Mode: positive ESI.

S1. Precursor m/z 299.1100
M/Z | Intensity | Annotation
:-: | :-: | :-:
54.0407 | 6 | 
67.8872 | 8 | 
67.8904 | 10 | 
70.0361 | 6 | 
127.0367 | 14 | C4H8NaO3+
159.0746 | 5 | 
177.0211 | 13 | 
195.0631 | 67 | C8H12NaO4+
213.0733 | 118 | C8H14NaO5+ (loss of C4H6O2)
255.0680 | 157 | 
299.1097 | 1000 | C12H20NaO7+ precursor
ID: Ion formula probably C12H20NaO7+. Observed at 5.6 min.

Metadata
Species: Homo sapiens
Instrument: Q Exactive Plus
Study design: Demo dataset from two patients with COVID-19, prepared for a feature-based molecular networking workshop.
Clinical group: COVID-19
Dataset: R COV01 Demo Datasets Workshop GNPS FBMN Patients 17 and 18
Tags: COVID
